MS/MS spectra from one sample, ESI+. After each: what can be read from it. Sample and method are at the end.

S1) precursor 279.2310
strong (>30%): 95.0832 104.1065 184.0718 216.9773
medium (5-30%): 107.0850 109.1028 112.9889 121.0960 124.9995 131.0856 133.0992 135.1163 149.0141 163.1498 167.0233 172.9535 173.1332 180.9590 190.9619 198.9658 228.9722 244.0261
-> No confident formula. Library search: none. RT 6.1 min.

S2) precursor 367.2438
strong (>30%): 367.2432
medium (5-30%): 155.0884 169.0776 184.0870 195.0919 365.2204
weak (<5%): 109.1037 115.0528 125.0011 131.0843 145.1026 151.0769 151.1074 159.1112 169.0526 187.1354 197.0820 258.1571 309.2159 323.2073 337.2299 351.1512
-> Best ion formula, uncertain: C19H36NaO5+. Another ion of the same compound would help confirm this. RT 5.0 min.

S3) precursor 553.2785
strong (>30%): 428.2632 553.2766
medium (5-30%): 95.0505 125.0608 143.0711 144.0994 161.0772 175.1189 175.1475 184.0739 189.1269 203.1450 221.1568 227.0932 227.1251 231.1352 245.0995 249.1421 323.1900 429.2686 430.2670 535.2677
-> Neutral losses: H2O to 535.2677. Low-mass fragments fit 125.0608 C7H9O2+, 95.0505 C6H7O+. No confident formula. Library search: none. RT 2.7 min.

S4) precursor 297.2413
strong (>30%): 183.1366 [C11H19O2+]
medium (5-30%): 95.0844 [C7H11+] 97.1032 109.0999 [C8H13+] 135.1091 169.1223 [C10H17O2+] 169.1592 [C11H21O+] 184.1438 225.0436 251.2390
weak (<5%): 97.0668 107.0806 119.0860 121.0984 123.0769 127.0797 136.1245 147.1156 151.1476 [C11H19+] 233.2245 [C17H29+ (loss of CH2O2 + H2O)] 252.2436 277.2137
-> Best ion formula, uncertain: C18H33O3+. (p = 0.76). RT 6.5 min.

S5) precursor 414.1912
strong (>30%): 184.0722 [C5H15NO4P+]
medium (5-30%): 95.0488 [C6H7O+] 104.1035 135.0773 136.0583 [C4H10NO4+] 148.0795 159.0815 [C11H11O+] 171.1082 173.1012 178.0451 181.1364 183.0976 199.1396 201.1243 [C14H17O+] 203.1027 213.0938 213.1195 227.1089 229.1250 230.1114 [C7H21NO5P+] 231.1162 246.0743 [C6H17NO7P+]
-> A weak lead: LPC 8:1;O2, C16H32NO9P, [M+H]+. A better scan would help confirm this. (p = 0.68). RT 2.4 min.

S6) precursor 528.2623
strong (>30%): 126.0199 208.0643 [C7H14NO4S+] 251.1808 269.1883 [C19H25O+] 331.2050 349.2178 367.2239 [C24H31O3+] 456.2168 [C26H34NO4S+ (loss of H8O4)] 474.2313 [C26H36NO5S+ (loss of 3 H2O)] 492.2386 [C26H38NO6S+ (loss of 2 H2O)]
medium (5-30%): 157.1028 [C9H17S+] 159.1157 [C12H15+] 197.1335 206.0461 218.0459 223.1111 [C16H15O+] 236.0932 289.1902 321.2183 [C23H29O+] 350.2175 [C16H32NO7+] 475.2325 510.2496 [C26H40NO7S+ (loss of H2O)]
-> Best ion formula, uncertain: C26H42NO8S+. Class: Steroids and steroid derivatives. (p = 0.54). RT 3.6 min.

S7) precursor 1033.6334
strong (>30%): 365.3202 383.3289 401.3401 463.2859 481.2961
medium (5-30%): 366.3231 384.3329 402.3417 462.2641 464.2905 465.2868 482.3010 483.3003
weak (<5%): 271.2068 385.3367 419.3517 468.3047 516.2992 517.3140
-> Best ion formula, uncertain: C54H97O14S2+. (p = 0.57). RT 5.4 min.

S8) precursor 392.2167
strong (>30%): 136.0740 [C8H10NO+]
medium (5-30%): 116.0657 120.0805 [C8H10N+] 132.0609 137.0772 169.0824 [C4H13N2O5+] 184.0729 249.1595 [C14H21N2O2+] 279.1312 [C14H19N2O4+] 390.2500
weak (<5%): 130.0311 156.0681 165.1426 173.0800 174.0853 203.1032 213.1286 [C15H17O+] 227.1104 231.1315 [C10H19N2O4+] 233.1638 [C14H21N2O+] 242.1062 250.1485
-> [M+H]+ of C20H29N3O5; a weak lead is Ile-Tyr-Pro, CCC(C)C(N)C(=O)NC(Cc1ccc(O)cc1)C(=O)N1CCCC1C(=O)O or something close to it. Class: Carboxylic acids and derivatives. A better scan would help confirm this. (p = 0.51). RT 2.6 min.

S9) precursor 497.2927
strong (>30%): 126.0202 208.0628 253.1929 [C19H25+] 381.3116 399.3208 [C27H43O2+ (loss of H2O4S)] 464.2813
medium (5-30%): 109.1005 [C8H13+] 145.1015 [C11H13+] 147.1160 [C11H15+] 159.1170 [C12H15+] 161.1315 [C12H17+] 175.1466 [C13H19+] 199.1471 [C15H19+] 201.1634 [C15H21+] 213.1641 215.1794 255.2095 [C19H27+] 271.2044 [C19H27O+] 337.2538 339.2625 400.3283 417.3266
-> Best ion formula, uncertain: C27H45O6S+. Class: Steroids and steroid derivatives. (p = 0.67). RT 4.8 min.

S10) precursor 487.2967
strong (>30%): 263.0469 319.1062 [C17H20O4P+] 375.1702 [C21H28O4P+]
medium (5-30%): 184.0712 263.0042 264.0552 320.1124 337.1152 376.1723 431.2306 [C25H36O4P+ (loss of C4H8)]
weak (<5%): 109.1050 124.9977 172.9545 178.1289 202.0882 251.0903 265.0581 281.0462 319.0111 432.2452 485.2908 487.2959
-> [M+H]+ of C29H43O4P; best candidate, uncertain: CC(C)(C)c1cc2c(c(C(C)(C)C)c1)OP(=O)(O)Oc1c(cc(C(C)(C)C)cc1C(C)(C)C)C2. (p = 0.56). RT 7.1 min.
Chance of each structure for C29H43O4P [M+H]+: CC(C)(C)c1cc2c(c(C(C)(C)C)c1)OP(=O)(O)Oc1c(cc(C(C)(C)C)cc1C(C)(C)C)C2, p=0.56; something else, p=0.44

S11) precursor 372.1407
strong (>30%): 184.0727
medium (5-30%): 104.1062 [C5H14NO+] 124.9982 [C2H6O4P+] 185.0746
weak (<5%): 115.0352 129.1002 136.0773 147.0783 170.0441 187.0667 189.0799 354.1280
-> Best ion formula, uncertain: C13H27NO9P+. Class: Glycerophospholipids. (p = 0.57). RT 0.4 min.

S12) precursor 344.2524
strong (>30%): 199.1790 [C11H23N2O+]
medium (5-30%): 129.1009 [C6H13N2O+] 135.0404 [C3H7N2O4+] 135.0744 [C4H11N2O3+] 165.0897 [C10H13O2+] 166.0888 183.1471 [C10H19N2O+] 184.0772 185.1608 186.1635 200.1797 227.1574 227.1763 [C12H23N2O2+] 231.1704 [C11H23N2O3+] 232.1758 245.0731 245.1831 [C12H25N2O3+ (loss of C5H9NO)]
weak (<5%): 129.0810 147.1069 185.1338 [C14H17+] 192.0993 199.0977 [C10H15O4+]
-> C17H34N3O4+; most likely C17H33N3O4 as [M+H]+. No structure assigned. (p = 0.79). RT 3.5 min.
Chance of each structure for C17H33N3O4 [M+H]+: Leu-Leu-Val, CC(C)CC(N)C(=O)NC(CC(C)C)C(=O)NC(C(=O)O)C(C)C, p=0.30; Ile-Leu-Val, CCC(C)C(N)C(=O)NC(CC(C)C)C(=O)NC(C(=O)O)C(C)C, p=0.07; Ile-Ile-Val, CCC(C)C(N)C(=O)NC(C(=O)NC(C(=O)O)C(C)C)C(C)CC, p=0.05; Leu-Ile-Val, CCC(C)C(NC(=O)C(N)CC(C)C)C(=O)NC(C(=O)O)C(C)C, p=0.04; Leu-Val-Ile, CCC(C)C(NC(=O)C(NC(=O)C(N)CC(C)C)C(C)C)C(=O)O, p=0.03; something else, p=0.51

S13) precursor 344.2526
strong (>30%): 199.1798 [C11H23N2O+] 231.1726 [C16H23O+]
medium (5-30%): 107.0860 [C8H11+] 110.0695 [C5H8N3+] 116.0722 119.0877 129.1034 [C6H13N2O+] 131.0853 [C10H11+] 159.1159 [C12H15+] 171.1139 [C8H15N2O2+] 175.0527 175.1144 184.0707 [C7H10N3O3+] 187.1413 [C9H19N2O2+] 200.1858 211.1476 [C16H19+] 227.1771 229.1541 [C11H21N2O3+] 231.1339 [C10H19N2O4+] 233.1545 [C15H21O2+] 254.1517 275.1242
-> Best ion formula, uncertain: C17H34N3O4+. (p = 0.59). RT 3.3 min.
Chance of each structure for C17H33N3O4 [M+H]+: Leu-Leu-Val, CC(C)CC(N)C(=O)NC(CC(C)C)C(=O)NC(C(=O)O)C(C)C, p=0.30; something else, p=0.70

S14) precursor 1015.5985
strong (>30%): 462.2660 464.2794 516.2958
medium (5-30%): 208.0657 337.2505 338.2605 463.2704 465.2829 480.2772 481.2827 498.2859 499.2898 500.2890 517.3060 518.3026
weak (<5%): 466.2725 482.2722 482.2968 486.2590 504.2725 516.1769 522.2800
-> Best ion formula, uncertain: C54H88NaO16+. Another ion of the same compound would help confirm this. RT 4.7 min.

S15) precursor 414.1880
strong (>30%): 184.0744
medium (5-30%): 104.1052 [C5H14NO+] 116.0726 136.0620 137.0517 137.0697 156.0873 162.0400 [C5H8NO5+] 163.0361 169.0974 [C6H18O3P+] 187.1176 201.1146 209.1247 210.0935 213.1250 231.1277 267.1082 282.1346 [C14H20NO5+] 396.1832
weak (<5%): 215.1358 243.9795 281.0913 [C14H18O4P+]
-> A weak lead: LPC 8:1;O2, C16H32NO9P, [M+H]+. A better scan would help confirm this. (p = 0.75). RT 2.3 min.

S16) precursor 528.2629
strong (>30%): 126.0224 199.1435 208.0618 211.1484 213.1622 [C16H21+] 215.1435 251.1796 305.2302 333.2202 349.2139 351.2295 369.2412 458.2354 476.2516 494.2572
medium (5-30%): 184.0663 225.1323 335.2219 341.2430 [C23H33O2+] 350.2227 367.2128 474.2295 [C26H36NO5S+ (loss of 3 H2O)]
-> Best ion formula, uncertain: C26H42NO8S+. A better scan would help confirm this. (p = 0.86). RT 3.6 min.

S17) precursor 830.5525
strong (>30%): 184.0722 647.4814 648.4863 771.4790 [C39H73NaO11P+ (loss of C3H9N)] 830.5505 [precursor]
medium (5-30%): 462.2715 649.4828 772.4822 773.4888 [C39H75NaO11P+ (loss of C3H7N)]
weak (<5%): 104.1036 146.9821 185.0744 518.2936 647.3175 648.3746 828.5049 828.5748
-> Probably PC 34:1;O3, C42H82NO11P, as [M+Na]+. (p = 0.80). RT 6.8 min.

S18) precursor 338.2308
strong (>30%): 107.0853 [C8H11+] 109.1006 [C8H13+] 144.1009 [C7H14NO2+] 149.1310 [C11H17+] 177.1221 279.1574 [C16H23O4+ (loss of C3H9N)] 338.2277 [precursor]
medium (5-30%): 95.0858 [C7H11+] 108.0901 117.0680 [C9H9+] 119.0852 [C9H11+] 127.0757 [C7H11O2+] 129.0755 133.1028 136.0607 [C4H10NO4+] 169.0744 170.0571 184.0734 [C12H10NO+] 229.1331 280.1557 [C15H22NO4+ (loss of C4H10)] 318.2455 336.2452
-> Probably CAR 12:3, C19H31NO4, as [M+H]+. (p = 0.75). RT 4.5 min.

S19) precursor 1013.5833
strong (>30%): 462.2653
medium (5-30%): 208.0631 [C7H14NO4S+] 337.2523 338.2537 463.2679 464.2617 480.2771 498.2874 499.2882 516.2990 517.2996
weak (<5%): 481.2835 518.2953
-> Best ion formula, uncertain: C52H89N2O13S2+. Another ion of the same compound would help confirm this. (p = 0.54). RT 4.2 min.

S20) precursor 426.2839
strong (>30%): 109.1000 [C8H13+] 121.0996 [C9H13+] 145.1004 [C11H13+] 201.1630 [C15H21+] 219.1744 [C15H23O+] 237.1835 [C15H25O2+] 247.1693 [C16H23O2+] 253.1973 254.2015 255.2083 426.2841 [precursor]
medium (5-30%): 131.0839 [C10H11+] 133.1036 144.1023 [C7H14NO2+] 173.1278 185.1350 187.1419 211.1470 [C16H19+] 229.1554 [C16H21O+] 256.2094 321.2000 353.2409
-> Best ion formula, uncertain: C23H40NO6+. (p = 0.78). RT 4.6 min.
Chance of each structure for C23H39NO6 [M+H]+: CC12CCC(O)CC1CCC1C2C(O)CC2(C)C1CCC2(O)C(CO)NCC(=O)O, p=0.15; something else, p=0.85

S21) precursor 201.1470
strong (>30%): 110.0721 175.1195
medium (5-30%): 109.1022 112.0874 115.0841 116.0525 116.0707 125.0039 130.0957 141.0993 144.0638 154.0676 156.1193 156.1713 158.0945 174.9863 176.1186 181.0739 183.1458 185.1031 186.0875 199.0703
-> No confident formula. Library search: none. RT 3.2 min.

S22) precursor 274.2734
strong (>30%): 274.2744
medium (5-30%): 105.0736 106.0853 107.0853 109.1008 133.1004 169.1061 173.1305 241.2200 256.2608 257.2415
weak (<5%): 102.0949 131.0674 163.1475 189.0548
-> Ion formula C16H36NO2+; adduct and structure open. RT 4.9 min.

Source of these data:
Source given for the study: animalia
Mass spectrometer: maXis
Preparation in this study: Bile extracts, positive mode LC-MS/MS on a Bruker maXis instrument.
Material: bile
Method: positive mode LC-MS/MS, maXis
Dataset: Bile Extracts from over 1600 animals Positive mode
